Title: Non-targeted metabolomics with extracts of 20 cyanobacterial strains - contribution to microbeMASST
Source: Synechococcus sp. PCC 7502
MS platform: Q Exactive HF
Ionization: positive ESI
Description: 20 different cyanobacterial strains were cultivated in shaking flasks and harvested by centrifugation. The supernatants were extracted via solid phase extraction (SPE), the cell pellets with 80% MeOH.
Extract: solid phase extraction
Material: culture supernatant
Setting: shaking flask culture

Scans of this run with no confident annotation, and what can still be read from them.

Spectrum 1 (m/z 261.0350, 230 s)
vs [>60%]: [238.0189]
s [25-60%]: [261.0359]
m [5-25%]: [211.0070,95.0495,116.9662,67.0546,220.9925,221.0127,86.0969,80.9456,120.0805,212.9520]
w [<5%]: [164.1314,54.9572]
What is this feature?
Fragments with one fitting formula: 95.0495 C6H7O+.

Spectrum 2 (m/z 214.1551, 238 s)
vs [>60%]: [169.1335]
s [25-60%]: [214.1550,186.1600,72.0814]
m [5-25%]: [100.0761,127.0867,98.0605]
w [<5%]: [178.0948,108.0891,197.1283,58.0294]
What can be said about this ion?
Tentative composition C10H20N3O2+. (p = 0.73).
Assigned peaks: 72.0814 = C4H10N+ | 98.0605 = C5H8NO+ | 100.0761 = C5H10NO+ | 127.0867 = C6H11N2O+ | 169.1335 = C9H17N2O+ | 186.1600 = C9H20N3O+ | 214.1550 = precursor
Possible structures for C10H19N3O2 [M+H]+ (probability): O=CNCCCCNC(=O)C1CCCN1 (in silico) 11% | NCCCCNC(=O)C1CCCN1C=O (in silico) 3% | something else 86%

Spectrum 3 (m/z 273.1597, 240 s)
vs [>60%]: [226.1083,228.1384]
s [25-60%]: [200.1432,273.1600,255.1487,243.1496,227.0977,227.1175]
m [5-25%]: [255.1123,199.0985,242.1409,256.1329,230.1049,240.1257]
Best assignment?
Composition C16H21N2O2+; not identified further.

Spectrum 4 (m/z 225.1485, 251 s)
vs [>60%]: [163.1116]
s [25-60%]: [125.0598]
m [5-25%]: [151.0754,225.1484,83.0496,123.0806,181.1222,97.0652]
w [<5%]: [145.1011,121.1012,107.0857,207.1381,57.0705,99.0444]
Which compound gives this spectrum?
Ion C13H21O3+, likely [M+H]+ of C13H20O3; structure open. (p = 0.75).
Assigned peaks: 83.0496 = C5H7O+ | 97.0652 = C6H9O+ | 107.0857 = C8H11+ | 121.1012 = C9H13+ | 123.0806 = C8H11O+ | 125.0598 = C7H9O2+ | 145.1011 = C11H13+ | 151.0754 = C9H11O2+ | 163.1116 = C11H15O+ | 181.1222 = C11H17O2+ | 207.1381 = C13H19O2+ | 225.1484 = precursor

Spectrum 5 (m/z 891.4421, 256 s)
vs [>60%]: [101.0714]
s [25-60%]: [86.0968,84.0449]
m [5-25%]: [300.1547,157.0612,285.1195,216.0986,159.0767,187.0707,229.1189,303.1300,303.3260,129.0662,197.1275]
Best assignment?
Fragments with one fitting formula: 159.0767 C6H11N2O3+, 157.0612 C6H9N2O3+, 129.0662 C5H9N2O2+, 101.0714 C4H9N2O+, 86.0968 C5H12N+, 84.0449 C4H6NO+.

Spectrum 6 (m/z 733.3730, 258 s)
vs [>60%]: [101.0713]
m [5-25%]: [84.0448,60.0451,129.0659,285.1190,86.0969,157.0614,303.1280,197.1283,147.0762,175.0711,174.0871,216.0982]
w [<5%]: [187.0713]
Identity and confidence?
Fragments with one fitting formula: 157.0614 C6H9N2O3+, 129.0659 C5H9N2O2+, 101.0713 C4H9N2O+, 86.0969 C5H12N+, 84.0448 C4H6NO+.

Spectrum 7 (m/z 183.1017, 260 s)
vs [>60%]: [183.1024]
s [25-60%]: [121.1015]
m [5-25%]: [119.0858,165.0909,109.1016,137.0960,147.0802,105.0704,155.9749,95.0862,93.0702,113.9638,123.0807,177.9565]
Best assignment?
Ion C10H15O3+, likely [M+H]+ of C10H14O3; structure open. (p = 0.89).
Assigned peaks: 93.0702 = C7H9+ | 95.0862 = C7H11+ | 105.0704 = C8H9+ | 109.1016 = C8H13+ | 119.0858 = C9H11+ | 121.1015 = C9H13+ | 123.0807 = C8H11O+ | 137.0960 = C9H13O+ | 147.0802 = C10H11O+ | 165.0909 = C10H13O2+ | 183.1024 = precursor

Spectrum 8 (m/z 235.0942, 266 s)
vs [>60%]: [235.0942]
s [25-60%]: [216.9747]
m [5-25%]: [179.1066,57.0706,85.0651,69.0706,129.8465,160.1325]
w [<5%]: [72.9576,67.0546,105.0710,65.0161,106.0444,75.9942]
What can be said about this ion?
Ion C11H16NaO4+, likely [M+Na]+ of C11H16O4; structure open. This ion alone may not settle the call. (p = 0.84).
Assigned peaks: 57.0706 = C4H9+ | 67.0546 = C5H7+ | 69.0706 = C5H9+ | 85.0651 = C5H9O+ | 105.0710 = C8H9+ | 235.0942 = precursor

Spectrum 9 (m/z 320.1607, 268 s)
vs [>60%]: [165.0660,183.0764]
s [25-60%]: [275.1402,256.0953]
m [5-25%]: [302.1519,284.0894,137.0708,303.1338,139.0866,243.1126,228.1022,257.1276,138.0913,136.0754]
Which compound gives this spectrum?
Ion C16H22N3O4+, likely [M+H]+ of C16H21N3O4; structure open. (p = 0.81).
Assigned peaks: 136.0754 = C8H10NO+ | 137.0708 = C7H9N2O+ | 138.0913 = C8H12NO+ | 139.0866 = C7H11N2O+ | 165.0660 = C8H9N2O2+ | 183.0764 = C8H11N2O3+ | 228.1022 = C14H14NO2+ | 243.1126 = C14H15N2O2+ | 275.1402 = C15H19N2O3+

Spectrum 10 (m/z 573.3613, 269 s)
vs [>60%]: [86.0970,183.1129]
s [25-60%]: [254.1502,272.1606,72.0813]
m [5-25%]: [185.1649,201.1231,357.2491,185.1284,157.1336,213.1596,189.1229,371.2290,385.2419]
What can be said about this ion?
Formula candidates: C26H49N6O8+ (89% of fragment height). Fragments with one fitting formula: 157.1336 C8H17N2O+, 86.0970 C5H12N+, 72.0813 C4H10N+.

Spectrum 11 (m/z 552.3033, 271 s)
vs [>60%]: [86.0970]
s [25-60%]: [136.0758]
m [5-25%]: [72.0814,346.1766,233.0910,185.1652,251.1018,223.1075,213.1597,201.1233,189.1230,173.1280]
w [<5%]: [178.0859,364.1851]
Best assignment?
Fragments with one fitting formula: 136.0758 C8H10NO+, 86.0970 C5H12N+, 72.0814 C4H10N+.

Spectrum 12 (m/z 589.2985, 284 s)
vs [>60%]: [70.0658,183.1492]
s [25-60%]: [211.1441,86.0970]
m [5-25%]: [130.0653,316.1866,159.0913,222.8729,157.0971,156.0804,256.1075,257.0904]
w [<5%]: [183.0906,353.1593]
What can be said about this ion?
Tentative composition C28H41N6O8+. This ion alone may not settle the call. (p = 0.60).
Assigned peaks: 70.0658 = C4H8N+ | 86.0970 = C5H12N+ | 130.0653 = C9H8N+ | 156.0804 = C11H10N+ | 157.0971 = C7H13N2O2+ | 159.0913 = C10H11N2+ | 183.1492 = C10H19N2O+ | 211.1441 = C11H19N2O2+ | 316.1866 = C12H24N6O4+•

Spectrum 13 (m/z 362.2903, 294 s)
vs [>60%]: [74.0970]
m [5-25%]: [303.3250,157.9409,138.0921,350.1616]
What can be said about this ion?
Ion C19H40NO5+, likely [M+H]+ of C19H39NO5; structure open. (p = 0.78).
Assigned peaks: 74.0970 = C4H12N+ | 138.0921 = C8H12NO+

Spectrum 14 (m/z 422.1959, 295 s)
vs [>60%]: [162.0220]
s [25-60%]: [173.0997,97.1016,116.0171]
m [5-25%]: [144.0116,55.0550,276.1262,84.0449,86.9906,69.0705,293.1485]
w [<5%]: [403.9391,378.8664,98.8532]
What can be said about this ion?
Ion C17H32N3O7S+, likely [M+H]+ of C17H31N3O7S; structure open. Class: Carboxylic acids and derivatives. (p = 0.88).
Assigned peaks: 55.0550 = C4H7+ | 69.0705 = C5H9+ | 84.0449 = C4H6NO+ | 86.9906 = C3H3OS+ | 97.1016 = C7H13+ | 116.0171 = C4H6NOS+ | 144.0116 = C5H6NO2S+ | 162.0220 = C5H8NO3S+ | 173.0997 = C9H17OS+
Possible structures for C17H31N3O7S [M+H]+ (probability): CCCCC(CCO)SCC(NC(=O)CCC(N)C(=O)O)C(=O)NCC(=O)O (in silico) 10% | CCCC(C)(CCO)SCC(NC(=O)CCC(N)C(=O)O)C(=O)NCC(=O)O 8% | CCCCCC(CO)SCC(NC(=O)CCC(N)C(=O)O)C(=O)NCC(=O)O (in silico) 6% | CCCCCC(O)CSCC(NC(=O)CCC(N)C(=O)O)C(=O)NCC(=O)O (in silico) 5% | something else 71%

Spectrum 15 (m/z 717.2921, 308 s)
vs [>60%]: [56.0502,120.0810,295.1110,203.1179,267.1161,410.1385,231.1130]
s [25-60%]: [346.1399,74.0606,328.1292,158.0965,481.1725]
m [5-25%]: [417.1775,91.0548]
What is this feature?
Fragments with one fitting formula: 158.0965 C11H12N+, 120.0810 C8H10N+, 91.0548 C7H7+, 74.0606 C3H8NO+.
